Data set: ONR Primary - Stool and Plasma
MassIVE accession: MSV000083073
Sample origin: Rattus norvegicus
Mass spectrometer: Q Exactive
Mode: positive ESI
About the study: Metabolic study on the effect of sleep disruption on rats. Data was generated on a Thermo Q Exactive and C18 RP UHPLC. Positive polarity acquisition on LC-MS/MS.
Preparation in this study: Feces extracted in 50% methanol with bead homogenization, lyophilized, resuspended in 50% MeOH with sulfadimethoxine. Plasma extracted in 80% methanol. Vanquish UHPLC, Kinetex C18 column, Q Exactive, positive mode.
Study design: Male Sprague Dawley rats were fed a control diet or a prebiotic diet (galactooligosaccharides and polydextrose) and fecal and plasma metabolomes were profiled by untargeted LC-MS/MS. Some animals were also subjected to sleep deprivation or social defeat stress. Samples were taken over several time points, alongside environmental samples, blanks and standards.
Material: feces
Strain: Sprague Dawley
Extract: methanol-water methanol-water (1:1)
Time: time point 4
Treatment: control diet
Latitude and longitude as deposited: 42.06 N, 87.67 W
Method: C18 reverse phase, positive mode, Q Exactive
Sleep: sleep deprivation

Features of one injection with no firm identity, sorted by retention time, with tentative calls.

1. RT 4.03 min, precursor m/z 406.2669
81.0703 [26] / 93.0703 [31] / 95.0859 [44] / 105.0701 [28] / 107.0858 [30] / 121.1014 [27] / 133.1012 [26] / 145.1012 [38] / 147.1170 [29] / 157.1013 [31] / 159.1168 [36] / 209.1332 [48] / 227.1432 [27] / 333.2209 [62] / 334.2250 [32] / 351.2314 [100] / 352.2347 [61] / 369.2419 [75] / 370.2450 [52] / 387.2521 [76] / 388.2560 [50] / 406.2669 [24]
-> Ion C24H37O5+, likely [M+H]+ of C24H36O5; structure open. Class: Steroids and steroid derivatives. The selected precursor is its M+1 isotope peak.

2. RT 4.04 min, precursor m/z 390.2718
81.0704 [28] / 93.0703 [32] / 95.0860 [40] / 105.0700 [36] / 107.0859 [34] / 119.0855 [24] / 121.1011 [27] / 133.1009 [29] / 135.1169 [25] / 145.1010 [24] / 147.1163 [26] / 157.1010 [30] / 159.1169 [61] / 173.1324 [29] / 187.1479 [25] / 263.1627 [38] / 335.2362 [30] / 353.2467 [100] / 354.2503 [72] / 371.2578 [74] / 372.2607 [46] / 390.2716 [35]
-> Ion formula C24H37O4+; adduct and structure open. Class: Steroids and steroid derivatives. The selected precursor is its M+1 isotope peak.

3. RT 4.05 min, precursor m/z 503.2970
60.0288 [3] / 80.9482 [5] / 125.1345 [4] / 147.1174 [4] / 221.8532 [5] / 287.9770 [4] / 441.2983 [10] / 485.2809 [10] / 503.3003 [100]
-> Ion formula C27H44NaO7+; adduct and structure open. A better scan would help confirm this.

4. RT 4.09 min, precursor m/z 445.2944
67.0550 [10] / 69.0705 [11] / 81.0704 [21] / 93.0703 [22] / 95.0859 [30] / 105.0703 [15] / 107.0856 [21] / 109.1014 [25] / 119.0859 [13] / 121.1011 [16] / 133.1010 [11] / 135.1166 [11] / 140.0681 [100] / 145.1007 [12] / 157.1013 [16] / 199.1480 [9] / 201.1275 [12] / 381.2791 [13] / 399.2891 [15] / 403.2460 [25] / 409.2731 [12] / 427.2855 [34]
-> Ion formula C27H41O5+; adduct and structure open.
Possible structures for C27H40O5 [M+H]+ (probability): CC1COC2(OC3CC4C5CCC6CC(O)CCC6(C)C5CC(=O)C4(C)C3C2C)C(=O)C1, p=0.10; CC1COC2(OC3CC4C5CC(=O)C6CC(O)CCC6(C)C5CCC4(C)C3C2C)C(=O)C1, p=0.08; something else, p=0.82
Fragment ions: 427.2855 = C27H39O4+ (H2O lost); 409.2731 = C27H37O3+ (2 H2O lost); 399.2891 = C26H39O3+ (CH2O2 lost); 381.2791 = C26H37O2+ (CH2O2 + H2O lost); 201.1275 = C14H17O+; 199.1480 = C15H19+; 157.1013 = C12H13+; 145.1007 = C11H13+; 135.1166 = C10H15+; 133.1010 = C10H13+; 121.1011 = C9H13+; 119.0859 = C9H11+; 109.1014 = C8H13+; 107.0856 = C8H11+; 105.0703 = C8H9+; 95.0859 = C7H11+; 93.0703 = C7H9+; 81.0704 = C6H9+; 69.0705 = C5H9+; 67.0550 = C5H7+

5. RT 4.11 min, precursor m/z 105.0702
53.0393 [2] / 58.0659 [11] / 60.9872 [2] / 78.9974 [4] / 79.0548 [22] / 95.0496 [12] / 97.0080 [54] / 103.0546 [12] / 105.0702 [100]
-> Ion formula C8H9+; adduct and structure open.

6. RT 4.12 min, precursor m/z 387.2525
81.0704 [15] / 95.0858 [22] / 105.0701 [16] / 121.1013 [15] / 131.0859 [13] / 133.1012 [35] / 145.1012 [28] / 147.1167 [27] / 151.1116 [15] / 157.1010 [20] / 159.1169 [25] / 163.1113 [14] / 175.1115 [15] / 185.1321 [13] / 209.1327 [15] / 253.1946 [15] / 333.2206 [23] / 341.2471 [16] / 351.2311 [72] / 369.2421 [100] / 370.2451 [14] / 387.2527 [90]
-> Ion C24H35O4+, likely [M+H]+ of C24H34O4; structure open. Class: Steroids and steroid derivatives.
Fragment ions: 387.2527 = precursor; 369.2421 = C24H33O3+ (H2O lost); 341.2471 = C23H33O2+ (CH2O2 lost); 253.1946 = C19H25+; 209.1327 = C16H17+; 185.1321 = C14H17+; 175.1115 = C12H15O+; 163.1113 = C11H15O+; 159.1169 = C12H15+; 157.1010 = C12H13+; 151.1116 = C10H15O+; 147.1167 = C11H15+; 145.1012 = C11H13+; 133.1012 = C10H13+; 131.0859 = C10H11+; 121.1013 = C9H13+; 105.0701 = C8H9+; 95.0858 = C7H11+; 81.0704 = C6H9+

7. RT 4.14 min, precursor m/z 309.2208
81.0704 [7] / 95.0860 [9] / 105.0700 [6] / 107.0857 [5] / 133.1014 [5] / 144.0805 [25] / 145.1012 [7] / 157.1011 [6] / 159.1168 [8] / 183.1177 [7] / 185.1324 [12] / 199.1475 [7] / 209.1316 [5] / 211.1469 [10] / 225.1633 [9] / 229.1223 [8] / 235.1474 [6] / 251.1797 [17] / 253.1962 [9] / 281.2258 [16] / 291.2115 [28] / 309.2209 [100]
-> Best ion formula, uncertain: C22H29O+. A better scan would help confirm this.
Fragment ions: 309.2209 = precursor; 291.2115 = C22H27+ (H2O lost); 281.2258 = C21H29+ (CO lost); 253.1962 = C19H25+ (C3H4O lost); 251.1797 = C19H23+ (C3H6O lost); 225.1633 = C17H21+ (C5H8O lost); 199.1475 = C15H19+; 185.1324 = C14H17+; 183.1177 = C14H15+; 159.1168 = C12H15+; 157.1011 = C12H13+; 145.1012 = C11H13+; 133.1014 = C10H13+; 107.0857 = C8H11+; 105.0700 = C8H9+; 95.0860 = C7H11+; 81.0704 = C6H9+

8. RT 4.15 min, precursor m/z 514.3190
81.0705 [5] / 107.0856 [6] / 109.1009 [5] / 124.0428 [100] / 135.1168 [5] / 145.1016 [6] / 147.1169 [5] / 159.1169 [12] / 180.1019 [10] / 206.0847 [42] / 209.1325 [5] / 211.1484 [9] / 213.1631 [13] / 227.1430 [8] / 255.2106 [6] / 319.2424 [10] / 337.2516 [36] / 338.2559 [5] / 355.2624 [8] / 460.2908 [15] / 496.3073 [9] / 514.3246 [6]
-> [M+H]+ of C27H47NO6S; a weak lead is CC(CCC(=O)NCCS(C)(=O)=O)C1CCC2C3C(O)CC4CC(O)CCC4(C)C3CC(O)C12C or something close to it. Class: Steroids and steroid derivatives.
Possible structures for C27H47NO6S [M+H]+ (probability): CC(CCC(=O)NCCS(C)(=O)=O)C1CCC2C3C(O)CC4CC(O)CCC4(C)C3CC(O)C12C, p=0.25; CC(CCC(=O)NCCS(C)(=O)=O)C1CCC2C3C(O)C(O)C4CC(O)CCC4(C)C3CCC12C (in silico), p=0.06; something else, p=0.69
Fragment ions: 514.3246 = precursor; 319.2424 = C24H31+; 255.2106 = C19H27+; 227.1430 = C16H19O+; 213.1631 = C16H21+; 211.1484 = C16H19+; 209.1325 = C16H17+; 206.0847 = C8H16NO3S+; 180.1019 = C10H14NO2+; 159.1169 = C12H15+; 147.1169 = C11H15+; 145.1016 = C11H13+; 135.1168 = C10H15+; 124.0428 = C3H10NO2S+; 109.1009 = C8H13+; 107.0856 = C8H11+; 81.0705 = C6H9+
